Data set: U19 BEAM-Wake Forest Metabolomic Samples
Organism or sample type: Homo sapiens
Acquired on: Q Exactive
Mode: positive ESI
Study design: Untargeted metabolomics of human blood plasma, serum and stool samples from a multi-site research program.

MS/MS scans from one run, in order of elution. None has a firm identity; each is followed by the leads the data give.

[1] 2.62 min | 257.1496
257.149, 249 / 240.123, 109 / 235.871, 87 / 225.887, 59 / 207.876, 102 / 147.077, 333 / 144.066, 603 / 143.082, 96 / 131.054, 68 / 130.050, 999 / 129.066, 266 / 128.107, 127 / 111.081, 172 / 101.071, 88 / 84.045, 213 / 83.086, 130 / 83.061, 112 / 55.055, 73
Tentatively 5-amino-2-(hept-2-enoylamino)-5-oxopentanoic acid, CCCCC=CC(=O)NC(CCC(N)=O)C(=O)O or a related isomer (C12H20N2O4, [M+H]+). This structure is predicted, not taken from a compound database. Likely class: Carboxylic acids and derivatives.
Assigned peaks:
- m/z 257.149 C12H21N2O4+ (precursor)
- m/z 240.123 C12H18NO4+ loss of NH3
- m/z 147.077 C5H11N2O3+
- m/z 144.066 C6H10NO3+
- m/z 143.082 C6H11N2O2+
- m/z 130.050 C5H8NO3+
- m/z 129.066 C5H9N2O2+
- m/z 128.107 C7H14NO+
- m/z 111.081 C7H11O+
- m/z 101.071 C4H9N2O+
- m/z 84.045 C4H6NO+
- m/z 83.086 C6H11+
- m/z 83.061 C4H7N2+
- m/z 55.055 C4H7+
Ranked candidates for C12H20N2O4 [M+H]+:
- 5-amino-2-(hept-2-enoylamino)-5-oxopentanoic acid, CCCCC=CC(=O)NC(CCC(N)=O)C(=O)O (in silico) (0.68)
- N(2)-[(2E)-3-methylhex-2-enoyl]-glutamine, CCCC(C)=CC(=O)NC(CCC(N)=O)C(=O)O (0.14)
- none of these (0.18)

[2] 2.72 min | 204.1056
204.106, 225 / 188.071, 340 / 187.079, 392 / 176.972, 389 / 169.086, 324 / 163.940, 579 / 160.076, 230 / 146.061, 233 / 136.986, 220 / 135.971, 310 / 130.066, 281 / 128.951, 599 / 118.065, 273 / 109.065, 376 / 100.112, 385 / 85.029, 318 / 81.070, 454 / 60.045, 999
The ion is C9H18NO2S+. This scan alone may not settle the call. Some main peaks are unassigned, so the spectrum may be mixed.

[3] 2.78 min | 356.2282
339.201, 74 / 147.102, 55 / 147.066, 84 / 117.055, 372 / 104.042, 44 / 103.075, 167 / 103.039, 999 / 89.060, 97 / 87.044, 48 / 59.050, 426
Tentatively CCOC(=O)COCCOCCOCCOCCOCCOC or a related isomer (C15H30O8, [M+NH4]+). Likely class: Carboxylic acids and derivatives.
Assigned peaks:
- m/z 339.201 C15H31O8+ loss of NH3
- m/z 147.102 C7H15O3+
- m/z 147.066 C6H11O4+
- m/z 117.055 C5H9O3+
- m/z 103.075 C5H11O2+
- m/z 103.039 C4H7O3+
- m/z 89.060 C4H9O2+
- m/z 87.044 C4H7O2+
- m/z 59.050 C3H7O+
Ranked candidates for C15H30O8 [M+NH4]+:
- CCOCCOCCOCCOCCOCCOCC(=O)OC (0.06)
- CCOC(=O)COCCOCCOCCOCCOCCOC (0.06)
- none of these (0.88)
